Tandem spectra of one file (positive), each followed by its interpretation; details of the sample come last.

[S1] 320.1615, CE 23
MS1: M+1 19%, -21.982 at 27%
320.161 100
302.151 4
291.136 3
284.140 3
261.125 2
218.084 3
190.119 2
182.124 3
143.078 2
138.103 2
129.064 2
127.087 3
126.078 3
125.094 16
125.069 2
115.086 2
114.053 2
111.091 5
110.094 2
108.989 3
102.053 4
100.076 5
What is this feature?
Precursor loses H2O to 302.151, 2 H2O to 284.140. Small ions: 115.086 C5H11N2O+. RT 848 s.

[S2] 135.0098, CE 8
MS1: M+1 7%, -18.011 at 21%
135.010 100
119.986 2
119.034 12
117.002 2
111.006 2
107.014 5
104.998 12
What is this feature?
Precursor loses CH2O to 104.998. RT 844 s.

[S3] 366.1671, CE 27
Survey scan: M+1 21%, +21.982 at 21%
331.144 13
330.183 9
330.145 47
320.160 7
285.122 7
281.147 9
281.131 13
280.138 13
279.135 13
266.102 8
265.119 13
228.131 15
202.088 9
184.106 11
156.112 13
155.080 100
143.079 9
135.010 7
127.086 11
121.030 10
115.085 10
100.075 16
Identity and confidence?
Precursor loses 2 H2O to 330.145. Small ions: 156.112 C7H14N3O+, 155.080 C7H11N2O2+, 100.075 C5H10NO+. RT 849 s.

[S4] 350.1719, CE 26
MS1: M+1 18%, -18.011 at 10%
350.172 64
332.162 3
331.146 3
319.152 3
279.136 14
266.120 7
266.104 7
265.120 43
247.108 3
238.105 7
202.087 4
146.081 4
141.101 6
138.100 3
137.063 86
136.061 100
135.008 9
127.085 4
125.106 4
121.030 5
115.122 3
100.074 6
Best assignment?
Small ions: 141.101 C7H13N2O+, 136.061 C5H6N5+. Possible markers: 136.061 (protonated adenine). RT 849 s.

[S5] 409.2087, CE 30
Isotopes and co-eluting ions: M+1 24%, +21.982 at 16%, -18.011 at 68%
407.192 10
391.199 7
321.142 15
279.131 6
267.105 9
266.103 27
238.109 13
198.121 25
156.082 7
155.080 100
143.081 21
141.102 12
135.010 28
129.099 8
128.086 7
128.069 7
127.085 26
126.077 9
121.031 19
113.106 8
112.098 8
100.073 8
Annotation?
Small ions: 155.080 C7H11N2O2+, 141.102 C7H13N2O+, 128.069 C6H10NO2+, 113.106 C6H13N2+. RT 845 s.

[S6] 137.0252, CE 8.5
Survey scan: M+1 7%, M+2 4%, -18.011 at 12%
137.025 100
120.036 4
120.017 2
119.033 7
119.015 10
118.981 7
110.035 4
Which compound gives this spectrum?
Best ion formula, uncertain: C4H9O3S+. This scan alone may not settle the call. RT 845 s.

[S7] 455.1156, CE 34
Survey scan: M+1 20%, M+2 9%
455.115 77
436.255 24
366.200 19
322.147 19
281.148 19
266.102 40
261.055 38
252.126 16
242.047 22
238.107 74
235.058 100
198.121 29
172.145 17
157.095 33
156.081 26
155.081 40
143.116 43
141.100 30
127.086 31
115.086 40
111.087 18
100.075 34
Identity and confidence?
Small ions: 155.081 C7H11N2O2+, 127.086 C6H11N2O+, 100.075 C5H10NO+. Candidate ion formulas, none certain: C13H23N6O10S+ (score 0.19, explains 74%). RT 851 s.

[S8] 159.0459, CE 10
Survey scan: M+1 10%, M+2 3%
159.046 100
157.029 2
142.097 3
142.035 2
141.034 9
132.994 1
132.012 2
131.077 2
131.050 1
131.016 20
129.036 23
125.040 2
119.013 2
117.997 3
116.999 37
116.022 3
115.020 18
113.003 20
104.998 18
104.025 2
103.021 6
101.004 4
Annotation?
Precursor loses C2H4 to 131.016, CH2O to 129.036, C3H6 to 116.999, C2H6O to 113.003. RT 851 s.

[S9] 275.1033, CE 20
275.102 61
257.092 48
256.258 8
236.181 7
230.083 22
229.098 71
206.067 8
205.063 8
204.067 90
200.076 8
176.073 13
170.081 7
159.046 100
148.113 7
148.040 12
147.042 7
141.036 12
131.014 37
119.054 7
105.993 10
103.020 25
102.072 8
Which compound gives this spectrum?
Precursor loses H2O to 257.092, CH3NO to 230.083, CH2O2 to 229.098. Candidate ion formulas, none certain: C11H19N2O4S+ (score 0.65, explains 48%). If right, neutral C11H18N2O4S, [M+H]+. Under C11H19N2O4S+: fragment formulas: 230.083 C10H16NO3S+, 229.098 C10H17N2O2S+, 205.063 C7H13N2O3S+, 204.067 C8H14NO3S+, 176.073 C7H14NO2S+, 159.046 C7H11O2S+, 147.042 C9H7O2+, 141.036 C7H9OS+, 103.020 C4H7OS+. RT 845 s.

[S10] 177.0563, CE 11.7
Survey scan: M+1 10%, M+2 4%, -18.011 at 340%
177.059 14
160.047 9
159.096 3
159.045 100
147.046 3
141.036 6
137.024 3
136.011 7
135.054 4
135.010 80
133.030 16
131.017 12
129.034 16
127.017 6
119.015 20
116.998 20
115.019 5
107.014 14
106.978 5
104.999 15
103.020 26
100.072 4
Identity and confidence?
Probably not a sample metabolite as such: aluminium adduct ion, AlC5H12NO4+. (p = 0.73). RT 851 s.

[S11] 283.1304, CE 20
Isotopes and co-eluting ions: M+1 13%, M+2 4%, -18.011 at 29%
283.131 33 C10H23N2O5S+ (precursor)
267.103 16
266.103 100 C10H20NO5S+ (loss of NH3)
265.118 21
255.134 22
247.110 76
238.110 51 C9H20NO4S+ (loss of CH3NO)
230.100 18
229.098 54 C10H17N2O2S+ (loss of 3 H2O)
212.093 24 C7H18NO4S+ (loss of C3H5NO)
202.084 20
176.072 51 C7H14NO2S+ (loss of C3H9NO3)
159.043 15
147.046 19 C6H11O2S+ (loss of C4H12N2O3)
145.094 42
135.010 74 C4H7O3S+ (loss of C6H16N2O2)
128.069 24 C6H10NO2+ (loss of C4H13NO3S)
121.030 54 C4H9O2S+ (loss of C6H14N2O3)
113.107 20 C6H13N2+ (loss of C4H10O5S)
102.053 20 C4H8NO2+ (loss of C6H15NO3S)
101.070 27 C4H9N2O+ (loss of C6H14O4S)
100.074 24 C5H10NO+ (loss of C5H13NO4S)
What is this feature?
Ion C10H23N2O5S+, likely [M+H]+ of C10H22N2O5S; structure open. (p = 0.75). RT 848 s.

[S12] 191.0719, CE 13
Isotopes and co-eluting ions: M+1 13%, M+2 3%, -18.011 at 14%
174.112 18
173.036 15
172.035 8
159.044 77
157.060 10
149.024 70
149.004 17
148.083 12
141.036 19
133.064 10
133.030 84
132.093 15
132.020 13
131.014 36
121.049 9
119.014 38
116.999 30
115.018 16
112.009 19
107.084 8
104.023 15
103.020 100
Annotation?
Precursor loses C3H6 to 149.024. RT 845 s.

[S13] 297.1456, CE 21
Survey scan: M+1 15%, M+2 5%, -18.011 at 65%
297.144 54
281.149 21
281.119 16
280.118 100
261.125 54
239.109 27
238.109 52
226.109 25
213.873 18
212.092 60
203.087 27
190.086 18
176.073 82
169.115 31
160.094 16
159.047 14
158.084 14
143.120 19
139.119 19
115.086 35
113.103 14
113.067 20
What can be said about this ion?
Precursor loses NH3 to 280.118, 2 H2O to 261.125. Small ions: 115.086 C5H11N2O+. RT 848 s.

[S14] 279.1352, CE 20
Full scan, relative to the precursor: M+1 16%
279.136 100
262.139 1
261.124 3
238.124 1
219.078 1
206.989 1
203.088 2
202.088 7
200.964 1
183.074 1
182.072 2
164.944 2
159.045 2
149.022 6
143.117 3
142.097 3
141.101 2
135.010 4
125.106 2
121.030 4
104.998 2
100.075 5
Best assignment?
Precursor loses H2O to 261.124. Candidate ion formulas, none certain: C11H23N2O4S+ (score 0.78, explains 53%). If right, neutral C11H22N2O4S, [M+H]+. Under C11H23N2O4S+: main product ions: 261.124 C11H21N2O3S+, 219.078 C8H15N2O3S+, 202.088 C9H16NO2S+, 183.074 C8H11N2O3+, 149.022 C8H5O3+, 143.117 C7H15N2O+, 141.101 C7H13N2O+, 135.010 C4H7O3S+, 125.106 C7H13N2+, 121.030 C4H9O2S+, 100.075 C5H10NO+. RT 848 s.

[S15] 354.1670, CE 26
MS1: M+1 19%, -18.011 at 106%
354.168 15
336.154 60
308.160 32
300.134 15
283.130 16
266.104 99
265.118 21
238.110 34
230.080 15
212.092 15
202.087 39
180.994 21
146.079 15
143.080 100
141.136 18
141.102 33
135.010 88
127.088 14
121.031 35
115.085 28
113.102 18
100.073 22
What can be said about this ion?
Small ions: 143.080 C6H11N2O2+, 141.102 C7H13N2O+, 115.085 C5H11N2O+. RT 845 s.

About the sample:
Species: Homo sapiens
Instrument: Agilent 6550 QTOF
This injection: method: HILIC positive mode; material: follicular fluid; sample source: Follicular fluid; fertility status: Control
Study: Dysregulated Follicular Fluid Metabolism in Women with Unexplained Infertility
